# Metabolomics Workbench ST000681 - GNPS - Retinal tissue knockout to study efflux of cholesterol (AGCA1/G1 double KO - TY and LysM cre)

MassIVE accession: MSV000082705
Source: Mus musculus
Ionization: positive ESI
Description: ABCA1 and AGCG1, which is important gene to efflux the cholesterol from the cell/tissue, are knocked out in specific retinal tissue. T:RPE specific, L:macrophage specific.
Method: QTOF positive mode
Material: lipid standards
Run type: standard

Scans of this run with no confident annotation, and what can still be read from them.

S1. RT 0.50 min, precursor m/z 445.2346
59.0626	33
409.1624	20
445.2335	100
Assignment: The ion is C24H33N2O6+. Another ion of the same compound would help confirm this.

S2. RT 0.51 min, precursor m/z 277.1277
129.0149	7
133.0471	9
139.0047	8
149.0189	5
157.0488	100	C7H9O4+
193.0001	5
203.0908	30	C9H15O5+ loss of C3H6O2
221.1231	6
235.1668	5
277.1311	12
Assignment: [M+H]+ of C12H20O7, probably Triethyl citrate, CCOC(=O)CC(O)(CC(=O)OCC)C(=O)OCC. A better scan would help confirm this.
Possible structures for C12H20O7 [M+H]+ (probability): Triethyl citrate, CCOC(=O)CC(O)(CC(=O)OCC)C(=O)OCC: 0.88; something else: 0.12

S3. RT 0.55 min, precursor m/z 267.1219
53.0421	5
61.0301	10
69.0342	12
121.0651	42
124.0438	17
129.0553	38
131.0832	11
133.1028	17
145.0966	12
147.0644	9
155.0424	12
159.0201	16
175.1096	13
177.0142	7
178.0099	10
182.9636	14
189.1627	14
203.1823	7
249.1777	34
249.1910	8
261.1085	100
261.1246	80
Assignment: Best ion formula, uncertain: C12H20NaO5+. This spectrum alone may not be enough to confirm it. Some main peaks are unassigned, so the spectrum may be mixed.

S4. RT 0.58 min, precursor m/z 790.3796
387.1804	40	C22H27O6+
404.2086	22
409.1624	100	C24H25O6+
416.2006	5	C30H26NO+
460.2687	5	C26H38NO6+
475.2809	27	C31H39O4+
483.2617	4
486.2882	14	C21H44NO11+
489.2588	8	C31H37O5+
489.2990	13	C32H41O4+
Assignment: Best ion formula, uncertain: C44H56NO12+. Another ion of the same compound would help confirm this.

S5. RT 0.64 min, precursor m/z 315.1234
143.1216	6
149.0584	100	C9H9O2+
151.0120	5
165.0713	4
197.0996	5
225.1729	5
225.1948	51
Assignment: Best ion formula, uncertain: C18H19O5+.
Possible structures for C18H18O5 [M+H]+ (probability): Diethylene glycol dibenzoate, O=C(OCCOCCOC(=O)c1ccccc1)c1ccccc1: 0.36; something else: 0.64

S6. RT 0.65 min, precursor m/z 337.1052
59.0624	27
149.0586	100	C9H9O2+
315.1234	12
318.3008	31
337.1035	61	C18H18NaO5+ precursor
Assignment: [M+Na]+ of C18H18O5, probably Diethylene glycol dibenzoate, O=C(OCCOCCOC(=O)c1ccccc1)c1ccccc1. Another ion of the same compound would help confirm this.

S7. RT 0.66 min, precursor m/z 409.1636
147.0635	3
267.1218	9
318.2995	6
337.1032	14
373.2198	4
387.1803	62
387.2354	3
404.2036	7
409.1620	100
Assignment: The ion is C22H26NaO6+. Another ion of the same compound would help confirm this.

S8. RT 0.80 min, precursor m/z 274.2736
212.2364	55	C14H30N+ loss of C2H6O2
230.2471	28	C14H32NO+ loss of C2H4O
274.2741	100	C16H36NO2+ precursor
Assignment: C16H36NO2+; most likely C16H35NO2 as [M+H]+. No structure assigned.
Possible structures (probability): 2-[2-(dodecylamino)ethoxy]ethanol, CCCCCCCCCCCCNCCOCCO as [M+H]+: 0.08; 3-(tridecylamino)propane-1,2-diol, CCCCCCCCCCCCCNCC(O)CO as [M+H]+: 0.04; Palmitic acid, CCCCCCCCCCCCCCCC(=O)O as [M+NH4]+: 0.04; something else: 0.84

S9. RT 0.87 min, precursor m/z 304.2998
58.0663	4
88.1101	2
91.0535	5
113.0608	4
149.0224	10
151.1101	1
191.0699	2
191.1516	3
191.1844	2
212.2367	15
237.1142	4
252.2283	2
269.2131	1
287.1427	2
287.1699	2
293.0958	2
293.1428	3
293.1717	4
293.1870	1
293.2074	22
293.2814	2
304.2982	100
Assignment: Best ion formula, uncertain: C21H38N+.

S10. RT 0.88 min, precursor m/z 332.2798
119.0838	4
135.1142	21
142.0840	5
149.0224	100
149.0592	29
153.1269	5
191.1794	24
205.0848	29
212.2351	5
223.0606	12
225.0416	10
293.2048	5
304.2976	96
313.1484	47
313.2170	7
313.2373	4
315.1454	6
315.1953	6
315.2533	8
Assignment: Best ion formula, uncertain: C18H38NO4+. Some main peaks are unassigned, so the spectrum may be mixed.

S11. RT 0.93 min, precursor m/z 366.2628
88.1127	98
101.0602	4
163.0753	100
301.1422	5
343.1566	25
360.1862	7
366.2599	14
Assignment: Ranked ion formulas (unconfirmed): C21H36NO4+ (score 0.73, explains 62%). If C21H36NO4+: assigned ions: 163.0753 C10H11O2+, 101.0602 C5H9O2+, 88.1127 C5H14N+.

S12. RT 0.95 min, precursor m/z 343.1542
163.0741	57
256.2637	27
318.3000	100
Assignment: Best ion formula, uncertain: C20H23O5+. Some main peaks are unassigned, so the spectrum may be mixed.

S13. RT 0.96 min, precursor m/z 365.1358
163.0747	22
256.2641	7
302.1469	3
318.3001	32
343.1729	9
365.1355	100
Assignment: Best ion formula, uncertain: C20H22NaO5+. Another ion of the same compound would help confirm this.

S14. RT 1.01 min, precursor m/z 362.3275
146.1168	4	C7H16NO2+
163.0752	6
164.0768	9
165.0821	10
256.2647	9	C16H34NO+
274.2738	100	C16H36NO2+ loss of C4H8O2
300.2899	27	C18H38NO2+ loss of C2H6O2
315.1812	14
327.2457	4
341.0938	19
341.1530	5
345.1530	5
362.3267	94	C20H44NO4+ precursor
Assignment: Best ion formula, uncertain: C20H44NO4+.

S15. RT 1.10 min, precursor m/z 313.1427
91.0548	28	C7H7+
149.0226	100	C8H5O3+
205.0858	27	C12H13O3+
279.1745	17
296.2536	12
313.1456	21	C19H21O4+ precursor
Assignment: Likely Benzyl butyl phthalate, CCCCOC(=O)c1ccccc1C(=O)OCc1ccccc1 or a close isomer (C19H20O4, [M+H]+).
Possible structures for C19H20O4 [M+H]+ (probability): Benzyl butyl phthalate, CCCCOC(=O)c1ccccc1C(=O)OCc1ccccc1: 0.44; something else: 0.56

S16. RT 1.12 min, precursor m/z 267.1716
98.9845	100	H4O4P+
155.0454	60	C4H12O4P+
182.9629	17
183.0863	4
211.1105	51	C8H20O4P+ loss of C4H8
250.1700	4
267.1729	78	C12H28O4P+ precursor
Assignment: [M+H]+ of C12H27O4P, probably Tributyl phosphate, CCCCOP(=O)(OCCCC)OCCCC.
Possible structures for C12H27O4P [M+H]+ (probability): Tributyl phosphate, CCCCOP(=O)(OCCCC)OCCCC: 0.89; something else: 0.11

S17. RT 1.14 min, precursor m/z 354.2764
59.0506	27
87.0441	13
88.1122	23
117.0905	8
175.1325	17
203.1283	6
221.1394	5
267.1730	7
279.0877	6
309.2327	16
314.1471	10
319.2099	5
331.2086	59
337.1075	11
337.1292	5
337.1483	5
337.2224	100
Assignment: By mass alone: 88.1122 C5H14N+, 87.0441 C4H7O2+.

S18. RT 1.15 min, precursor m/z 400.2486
88.1129	36	C5H14N+
175.1323	14	C9H19O3+
203.1265	7	C10H19O4+
261.1673	7
267.1710	6
279.0915	7
309.2275	17
331.1733	5
331.2076	27
337.1143	4
337.1326	6
337.2217	100
354.2133	9
354.2480	69
354.3307	9
400.2446	17	C24H34NO4+ precursor
Assignment: Best ion formula, uncertain: C24H34NO4+.

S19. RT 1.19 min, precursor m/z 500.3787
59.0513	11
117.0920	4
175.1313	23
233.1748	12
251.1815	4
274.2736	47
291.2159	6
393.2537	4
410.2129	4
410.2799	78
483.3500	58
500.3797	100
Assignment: Neutral losses: NH3 to 483.3500.

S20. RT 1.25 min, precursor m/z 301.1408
149.0226	31	C8H5O3+
150.0266	8
151.0282	10
205.0840	2
279.1592	2
301.1414	100	C16H22NaO4+ precursor
Assignment: C16H22NaO4+; most likely C16H22O4 as [M+Na]+. No structure assigned. Class: Benzene and substituted derivatives.
Possible structures for C16H22O4 [M+Na]+ (probability): Dibutyl phthalate, CCCCOC(=O)c1ccccc1C(=O)OCCCC: 0.30; Diisobutyl phthalate, CC(C)COC(=O)c1ccccc1C(=O)OCC(C)C: 0.11; Dibutyl terephthalate, CCCCOC(=O)c1ccc(C(=O)OCCCC)cc1: 0.08; something else: 0.51

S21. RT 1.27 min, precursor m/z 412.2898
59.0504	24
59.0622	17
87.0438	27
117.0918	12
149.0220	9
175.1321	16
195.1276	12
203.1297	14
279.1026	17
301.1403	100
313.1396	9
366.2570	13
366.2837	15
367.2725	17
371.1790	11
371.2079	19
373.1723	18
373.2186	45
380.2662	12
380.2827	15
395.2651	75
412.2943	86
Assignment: Neutral losses: CH2O2 to 366.2837. By mass alone: 117.0918 C6H13O2+, 87.0438 C4H7O2+.

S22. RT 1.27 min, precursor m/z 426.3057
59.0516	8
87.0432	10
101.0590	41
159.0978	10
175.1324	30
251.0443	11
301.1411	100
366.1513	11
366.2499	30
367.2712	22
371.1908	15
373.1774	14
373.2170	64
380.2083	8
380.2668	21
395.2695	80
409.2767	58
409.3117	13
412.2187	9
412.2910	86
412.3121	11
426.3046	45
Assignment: Neutral losses: NH3 to 409.2767. By mass alone: 87.0432 C4H7O2+.
